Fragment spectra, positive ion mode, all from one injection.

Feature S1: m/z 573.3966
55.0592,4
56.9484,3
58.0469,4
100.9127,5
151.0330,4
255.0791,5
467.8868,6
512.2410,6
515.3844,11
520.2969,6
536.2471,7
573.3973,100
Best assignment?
Composition C29H58NaO9+; not identified further. Another ion of the same compound would help confirm this. Retention 479 s.

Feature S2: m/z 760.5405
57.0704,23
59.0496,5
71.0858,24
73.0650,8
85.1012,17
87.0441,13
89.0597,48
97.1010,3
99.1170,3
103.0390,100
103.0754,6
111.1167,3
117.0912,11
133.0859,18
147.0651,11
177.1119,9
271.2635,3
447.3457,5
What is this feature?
[M+NH4]+ of C37H74O14; a weak lead is CCCCCCCCCCCCCOCCOCCOCCOCCOCCOCCOCCOCCOCCOCCOCCOCC(=O)O or something close to it. Estimated probability 0.57. Retention 434 s.
Fragment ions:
m/z 57.0704 C4H9+
m/z 59.0496 C3H7O+
m/z 71.0858 C5H11+
m/z 73.0650 C4H9O+
m/z 85.1012 C6H13+
m/z 87.0441 C4H7O2+
m/z 89.0597 C4H9O2+
m/z 103.0390 C4H7O3+
m/z 103.0754 C5H11O2+
m/z 117.0912 C6H13O2+
m/z 133.0859 C6H13O3+
m/z 147.0651 C6H11O4+
m/z 177.1119 C8H17O4+
Structure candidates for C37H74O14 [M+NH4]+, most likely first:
CCCCCCCCCCCCCOCCOCCOCCOCCOCCOCCOCCOCCOCCOCCOCCOCC(=O)O 57%
other 43%

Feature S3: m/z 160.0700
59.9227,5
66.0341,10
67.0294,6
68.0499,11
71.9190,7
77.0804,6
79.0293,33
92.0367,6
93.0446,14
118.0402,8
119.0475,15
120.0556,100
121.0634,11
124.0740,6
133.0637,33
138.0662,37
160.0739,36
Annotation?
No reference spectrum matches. Formula: undetermined. By mass alone: 93.0446 C5H5N2+. Retention 667 s.

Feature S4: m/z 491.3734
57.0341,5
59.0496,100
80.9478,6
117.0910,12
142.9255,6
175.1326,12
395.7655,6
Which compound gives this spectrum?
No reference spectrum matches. Tentative formulas, best first: C30H51O5+ (72% of fragment height). If C30H51O5+: main product ions: 175.1326 C9H19O3+, 117.0910 C6H13O2+, 59.0496 C3H7O+, 57.0341 C3H5O+. Retention 408 s.

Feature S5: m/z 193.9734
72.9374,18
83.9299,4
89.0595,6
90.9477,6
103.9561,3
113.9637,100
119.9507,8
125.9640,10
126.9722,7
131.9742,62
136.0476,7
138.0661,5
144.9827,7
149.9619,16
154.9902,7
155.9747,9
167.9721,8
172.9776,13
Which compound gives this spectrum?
Reads as inorganic or metal-containing ion. Estimated probability 0.80. Retention 385 s.

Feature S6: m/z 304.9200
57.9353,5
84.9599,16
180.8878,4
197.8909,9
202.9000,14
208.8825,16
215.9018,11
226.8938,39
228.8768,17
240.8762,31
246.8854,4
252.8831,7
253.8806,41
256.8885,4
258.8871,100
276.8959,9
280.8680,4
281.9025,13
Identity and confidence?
Reads as inorganic or metal-containing ion. Estimated probability 0.80. Retention 714 s.

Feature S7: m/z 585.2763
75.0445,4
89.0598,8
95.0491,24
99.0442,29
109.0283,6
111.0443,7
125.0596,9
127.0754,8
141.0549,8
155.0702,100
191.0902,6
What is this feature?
Ion formula probably C25H45O15+. This scan alone may not settle the call. Estimated probability 0.62. Retention 369 s.
Fragment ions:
m/z 75.0445 C3H7O2+
m/z 89.0598 C4H9O2+
m/z 95.0491 C6H7O+
m/z 99.0442 C5H7O2+
m/z 109.0283 C6H5O2+
m/z 111.0443 C6H7O2+
m/z 125.0596 C7H9O2+
m/z 127.0754 C7H11O2+
m/z 141.0549 C7H9O3+
m/z 155.0702 C8H11O3+

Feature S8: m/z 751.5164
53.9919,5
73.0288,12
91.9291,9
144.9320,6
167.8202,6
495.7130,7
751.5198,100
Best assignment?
Composition C37H76NaO13+; not identified further. Another ion of the same compound would help confirm this. Retention 433 s.

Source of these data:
Species: Homo sapiens
Instrument: Q Exactive
Extract: 80% methanol
Material: saliva
Time: 12:00 h
Study: SEED - Saliva Dataset
